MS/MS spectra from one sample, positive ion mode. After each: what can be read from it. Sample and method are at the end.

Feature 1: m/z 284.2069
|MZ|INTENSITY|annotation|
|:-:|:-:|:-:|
|267.1344|13||
|266.1757|29||
|266.1414|13||
|248.1297|6||
|239.1498|100|C10H23O6+|
|180.1135|24||
|177.1124|10||
|151.0964|7|C6H15O4+|
|133.0860|62|C6H13O3+|
|89.0598|75|C4H9O2+|
What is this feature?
C12H30NO6+; most likely C12H26O6 as [M+NH4]+. No structure assigned. Estimated probability 0.89. Eluted at 150 s.
Candidates for C12H26O6 [M+NH4]+, with the chance of each: 3,6,9,12,15-Pentaoxaheptadecan-1-ol, CCOCCOCCOCCOCCOCCO: 0.41; not listed: 0.59

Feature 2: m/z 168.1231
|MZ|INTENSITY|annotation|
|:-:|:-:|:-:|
|151.0966|50|C6H15O4+|
|133.0860|11|C6H13O3+|
|120.9809|2||
|107.0704|6|C4H11O3+|
|102.9703|3||
|89.0598|100|C4H9O2+|
|85.9632|3||
|84.9598|13||
Annotation?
Likely Triethylene glycol, OCCOCCOCCO (C6H14O4, [M+NH4]+). Estimated probability 0.81. Eluted at 61 s.
Candidates for C6H14O4 [M+NH4]+, with the chance of each: Triethylene glycol, OCCOCCOCCO: 0.81; not listed: 0.19

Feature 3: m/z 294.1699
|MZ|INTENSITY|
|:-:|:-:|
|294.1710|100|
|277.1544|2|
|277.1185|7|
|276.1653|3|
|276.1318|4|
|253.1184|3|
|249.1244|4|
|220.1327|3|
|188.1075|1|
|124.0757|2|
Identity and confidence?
Ion formula probably C16H24NO4+. Eluted at 134 s.

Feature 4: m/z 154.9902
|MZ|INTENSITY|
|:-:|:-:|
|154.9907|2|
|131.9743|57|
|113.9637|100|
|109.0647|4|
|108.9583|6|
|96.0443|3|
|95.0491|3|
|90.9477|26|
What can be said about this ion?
Probably not a sample metabolite as such: iron adduct ion, FeC4H7N2O+. Estimated probability 0.92. Eluted at 93 s.

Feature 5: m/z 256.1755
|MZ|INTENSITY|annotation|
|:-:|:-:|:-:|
|250.9401|4||
|239.1493|74|C10H23O6+|
|238.1436|5||
|195.1233|4||
|182.1176|30||
|177.1125|8|C8H17O4+|
|164.1073|7||
|151.0966|5|C6H15O4+|
|133.0860|66|C6H13O3+|
|89.0598|100|C4H9O2+|
What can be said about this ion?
Likely pentaethylene glycol, OCCOCCOCCOCCOCCO (C10H22O6, [M+NH4]+). Estimated probability 0.88. Eluted at 150 s.
Candidates for C10H22O6 [M+NH4]+, with the chance of each: pentaethylene glycol, OCCOCCOCCOCCOCCO: 0.88; not listed: 0.12

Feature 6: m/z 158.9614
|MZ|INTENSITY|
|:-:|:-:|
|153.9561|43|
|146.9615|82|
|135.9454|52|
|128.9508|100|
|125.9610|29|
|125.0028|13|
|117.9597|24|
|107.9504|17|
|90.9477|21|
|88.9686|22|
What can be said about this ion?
Likely inorganic or metal-containing ion. Estimated probability 0.80. Eluted at 86 s.

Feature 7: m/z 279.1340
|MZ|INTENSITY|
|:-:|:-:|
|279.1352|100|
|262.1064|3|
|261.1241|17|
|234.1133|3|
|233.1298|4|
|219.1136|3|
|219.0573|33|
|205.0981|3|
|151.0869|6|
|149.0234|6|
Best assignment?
Composition C14H19N2O4+; not identified further. A better scan would help confirm this. Eluted at 134 s.

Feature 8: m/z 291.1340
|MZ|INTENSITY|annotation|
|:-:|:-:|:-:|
|291.1351|100|C15H19N2O4+ precursor|
|274.1441|6||
|273.1239|14|C15H17N2O3+|
|263.1394|4|C14H19N2O3+|
|256.0973|4|C15H14NO3+|
|247.1442|4|C14H19N2O2+|
|246.1130|4|C14H16NO3+|
|245.1286|4|C14H17N2O2+|
|179.0817|4|C9H11N2O2+|
|124.0759|4|C7H10NO+|
Annotation?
C15H19N2O4+; most likely C15H18N2O4 as [M+H]+. No structure assigned. Estimated probability 0.71. Eluted at 112 s.

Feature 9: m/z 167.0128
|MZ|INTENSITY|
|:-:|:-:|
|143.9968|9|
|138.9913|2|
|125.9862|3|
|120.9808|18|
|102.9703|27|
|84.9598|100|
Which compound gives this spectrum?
Likely inorganic or metal-containing ion. Estimated probability 0.80. Eluted at 95 s.

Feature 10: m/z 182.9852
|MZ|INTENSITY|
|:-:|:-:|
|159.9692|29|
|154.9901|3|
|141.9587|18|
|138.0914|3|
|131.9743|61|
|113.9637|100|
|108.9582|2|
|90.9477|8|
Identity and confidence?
Likely inorganic or metal-containing ion. Estimated probability 0.80. Eluted at 82 s.

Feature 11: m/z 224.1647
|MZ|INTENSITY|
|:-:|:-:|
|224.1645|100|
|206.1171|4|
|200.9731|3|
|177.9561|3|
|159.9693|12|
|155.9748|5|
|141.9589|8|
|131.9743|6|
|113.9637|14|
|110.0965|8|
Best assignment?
Ion formula probably C13H22NO2+. May be an in-source fragment. Eluted at 101 s.

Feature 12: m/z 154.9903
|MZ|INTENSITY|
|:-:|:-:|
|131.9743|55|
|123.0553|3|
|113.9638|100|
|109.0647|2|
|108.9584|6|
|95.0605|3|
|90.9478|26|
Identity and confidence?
Probably not a sample metabolite as such: iron adduct ion, FeC4H7N2O+. Estimated probability 0.92. Eluted at 62 s.

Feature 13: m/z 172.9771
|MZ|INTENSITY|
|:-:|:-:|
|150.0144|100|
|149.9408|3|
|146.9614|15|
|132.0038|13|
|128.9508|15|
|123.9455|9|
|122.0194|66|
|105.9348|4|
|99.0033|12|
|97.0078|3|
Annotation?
Likely inorganic or metal-containing ion. Estimated probability 0.80. Eluted at 47 s.

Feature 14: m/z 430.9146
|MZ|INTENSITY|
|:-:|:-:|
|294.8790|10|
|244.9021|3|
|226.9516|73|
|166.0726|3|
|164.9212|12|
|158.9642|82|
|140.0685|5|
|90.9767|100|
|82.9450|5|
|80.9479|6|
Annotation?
Probably not a sample metabolite as such: salt cluster ion, C6H6O12Na7+. Estimated probability 0.84. Eluted at 42 s.

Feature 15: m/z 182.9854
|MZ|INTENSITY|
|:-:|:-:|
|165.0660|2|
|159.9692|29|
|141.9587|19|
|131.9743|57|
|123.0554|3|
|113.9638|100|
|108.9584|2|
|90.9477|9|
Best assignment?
Likely inorganic or metal-containing ion. Estimated probability 0.80. Eluted at 56 s.

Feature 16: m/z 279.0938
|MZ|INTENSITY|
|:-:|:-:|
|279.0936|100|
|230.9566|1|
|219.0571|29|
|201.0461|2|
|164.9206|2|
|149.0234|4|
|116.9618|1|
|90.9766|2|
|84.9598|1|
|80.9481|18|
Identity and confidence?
Ion formula probably C18H16OP+. A better scan would help confirm this. Eluted at 44 s.

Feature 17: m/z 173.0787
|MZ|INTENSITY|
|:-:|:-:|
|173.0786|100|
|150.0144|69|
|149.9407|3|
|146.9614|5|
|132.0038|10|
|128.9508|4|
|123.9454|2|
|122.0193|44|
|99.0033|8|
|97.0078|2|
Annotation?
Ion formula probably C6H14NaO4+. Another ion of the same compound would help confirm this. Much of the strong signal is not assigned to this ion. Eluted at 42 s.

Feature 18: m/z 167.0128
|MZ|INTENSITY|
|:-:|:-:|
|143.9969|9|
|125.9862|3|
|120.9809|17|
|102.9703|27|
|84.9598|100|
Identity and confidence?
Likely inorganic or metal-containing ion. Estimated probability 0.80. Eluted at 134 s.

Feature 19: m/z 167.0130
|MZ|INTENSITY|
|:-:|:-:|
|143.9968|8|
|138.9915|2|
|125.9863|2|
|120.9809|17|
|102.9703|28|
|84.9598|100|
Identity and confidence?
Likely inorganic or metal-containing ion. Estimated probability 0.80. Eluted at 53 s.

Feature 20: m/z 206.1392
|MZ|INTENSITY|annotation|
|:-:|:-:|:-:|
|206.1388|100|C9H20NO4+ precursor|
|188.1282|19|C9H18NO3+|
|174.1126|20|C8H16NO3+|
|147.0805|23||
|132.1020|60|C6H14NO2+|
|126.0916|21|C7H12NO+|
|118.0863|61|C5H12NO2+|
|113.0598|20|C6H9O2+|
|112.0758|17|C6H10NO+|
|88.0758|51|C4H10NO+|
Which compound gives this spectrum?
C9H20NO4+; most likely C9H19NO4 as [M+H]+. No structure assigned. Estimated probability 0.73. Eluted at 43 s.

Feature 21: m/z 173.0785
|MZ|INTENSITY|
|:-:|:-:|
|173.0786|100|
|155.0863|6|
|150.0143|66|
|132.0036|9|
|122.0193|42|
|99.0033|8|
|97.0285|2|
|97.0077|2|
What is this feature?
Ion formula probably C6H14NaO4+. A better scan would help confirm this. Much of the strong signal is not assigned to this ion. Eluted at 65 s.

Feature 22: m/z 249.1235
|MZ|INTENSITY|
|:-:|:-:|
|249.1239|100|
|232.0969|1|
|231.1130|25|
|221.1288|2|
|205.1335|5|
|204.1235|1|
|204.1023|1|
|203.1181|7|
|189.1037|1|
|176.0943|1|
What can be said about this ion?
Probably not a sample metabolite as such: calcium adduct ion, CaC9H23NO4+. Estimated probability 0.50. Eluted at 148 s.

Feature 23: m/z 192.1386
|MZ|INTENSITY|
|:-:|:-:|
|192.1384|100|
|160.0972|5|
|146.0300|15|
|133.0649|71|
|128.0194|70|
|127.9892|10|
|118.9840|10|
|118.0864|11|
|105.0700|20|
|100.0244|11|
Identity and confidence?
Composition C12H18NO+; not identified further. Eluted at 43 s.

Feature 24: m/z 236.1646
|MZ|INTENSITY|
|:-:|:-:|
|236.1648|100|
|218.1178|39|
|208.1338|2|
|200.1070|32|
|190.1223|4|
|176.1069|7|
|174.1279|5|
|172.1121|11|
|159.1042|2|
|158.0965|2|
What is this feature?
Ion formula probably C14H22NO2+. Eluted at 140 s.

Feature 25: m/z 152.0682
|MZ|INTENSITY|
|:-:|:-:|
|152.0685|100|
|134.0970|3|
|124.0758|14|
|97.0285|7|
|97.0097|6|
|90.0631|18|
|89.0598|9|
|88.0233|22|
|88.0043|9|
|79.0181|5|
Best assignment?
Composition C6H11NNaO2+; not identified further. Another ion of the same compound would help confirm this. Eluted at 63 s.

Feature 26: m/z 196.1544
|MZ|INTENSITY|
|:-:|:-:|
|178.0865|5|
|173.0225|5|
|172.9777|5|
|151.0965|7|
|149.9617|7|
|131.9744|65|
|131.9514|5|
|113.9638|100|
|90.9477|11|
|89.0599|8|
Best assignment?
Likely inorganic or metal-containing ion. A better scan would help confirm this. Estimated probability 0.78. Eluted at 62 s.

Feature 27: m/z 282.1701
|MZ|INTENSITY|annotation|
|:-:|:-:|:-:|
|282.1711|100|C15H24NO4+ precursor|
|265.1190|9||
|264.1635|5||
|264.1257|5||
|254.1500|2||
|237.1234|6||
|236.1281|2|C13H18NO3+|
|223.1082|4||
|170.0814|2|C8H12NO3+|
|124.0756|2|C7H10NO+|
Identity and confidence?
Composition C15H24NO4+; not identified further. Estimated probability 0.98. Eluted at 130 s.
Candidates for C15H23NO4 [M+H]+, with the chance of each: ethyl 4-[bis(2-hydroxypropyl)amino]benzoate, CCOC(=O)c1ccc(N(CC(C)O)CC(C)O)cc1: 0.06; Myxofacycline C, CC(C)CCCCC(=O)c1cc(CCCC(=O)O)no1: 0.05; CC(CCC(=O)O)CCN1C(=O)C2CC(C)CC2C1=O: 0.04; not listed: 0.85

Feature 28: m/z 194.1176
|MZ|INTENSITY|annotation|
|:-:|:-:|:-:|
|194.1177|100|C11H16NO2+ precursor|
|170.9731|18||
|156.9579|2||
|147.9570|3||
|142.9783|8||
|141.9704|9||
|135.0441|50|C8H7O2+|
|118.9545|2||
|107.0493|3|C7H7O+|
|82.9333|3||
Best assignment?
Composition C11H16NO2+; not identified further. A better scan would help confirm this. Estimated probability 0.96. Eluted at 72 s.

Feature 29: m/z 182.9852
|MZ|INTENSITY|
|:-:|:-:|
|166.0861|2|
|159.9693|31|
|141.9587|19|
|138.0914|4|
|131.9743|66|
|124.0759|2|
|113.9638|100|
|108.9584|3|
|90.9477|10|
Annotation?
Likely inorganic or metal-containing ion. Estimated probability 0.80. Eluted at 104 s.

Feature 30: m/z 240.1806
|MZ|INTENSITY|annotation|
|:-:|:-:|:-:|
|223.1080|4||
|222.1490|5||
|222.1128|3||
|195.1230|100|C8H19O5+|
|180.1385|6||
|177.1123|8|C8H17O4+|
|151.0965|5|C6H15O4+|
|133.0860|29||
|107.0701|7|C4H11O3+|
|89.0598|51|C4H9O2+|
What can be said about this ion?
Likely 3,6,9,12-Tetraoxatetradecan-1-ol, CCOCCOCCOCCOCCO (C10H22O5, [M+NH4]+). Estimated probability 0.71. Eluted at 107 s.
Candidates for C10H22O5 [M+NH4]+, with the chance of each: 3,6,9,12-Tetraoxatetradecan-1-ol, CCOCCOCCOCCOCCO: 0.71; not listed: 0.29

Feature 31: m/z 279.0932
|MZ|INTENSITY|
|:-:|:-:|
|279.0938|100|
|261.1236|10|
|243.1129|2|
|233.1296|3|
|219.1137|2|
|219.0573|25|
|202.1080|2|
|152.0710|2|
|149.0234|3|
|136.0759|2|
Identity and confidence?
Ion formula probably C18H16OP+. Eluted at 121 s.

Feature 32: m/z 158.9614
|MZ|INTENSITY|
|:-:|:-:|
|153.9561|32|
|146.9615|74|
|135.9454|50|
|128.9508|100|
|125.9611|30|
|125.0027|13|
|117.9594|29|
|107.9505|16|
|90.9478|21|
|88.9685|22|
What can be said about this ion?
Likely inorganic or metal-containing ion. Estimated probability 0.80. Eluted at 108 s.

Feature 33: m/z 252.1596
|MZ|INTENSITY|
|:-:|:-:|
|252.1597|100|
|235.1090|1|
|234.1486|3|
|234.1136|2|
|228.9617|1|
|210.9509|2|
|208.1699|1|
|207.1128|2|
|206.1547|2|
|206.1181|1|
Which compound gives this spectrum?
Composition C14H22NO3+; not identified further. Eluted at 87 s.

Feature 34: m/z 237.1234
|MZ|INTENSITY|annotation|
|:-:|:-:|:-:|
|237.1236|100|C12H17N2O3+ precursor|
|220.0964|7|C12H14NO3+|
|219.1116|15||
|209.1283|5|C11H17N2O2+|
|192.1017|4|C11H14NO2+|
|191.1189|5|C11H15N2O+|
|140.0708|7|C7H10NO2+|
|138.1026|4||
|122.0603|5|C7H8NO+|
|110.0597|3|C6H8NO+|
Best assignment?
Composition C12H17N2O3+; not identified further. Estimated probability 0.99. Eluted at 123 s.

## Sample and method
Source given for the study: environmental samples
Mass spectrometer: Q Exactive
Extract: solid phase extraction (PPL), methanol
Material: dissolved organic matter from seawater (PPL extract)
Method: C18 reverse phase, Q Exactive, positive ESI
Title: Lab ETNP 2017 and 2018
Tags: DOM, marine metabolomes
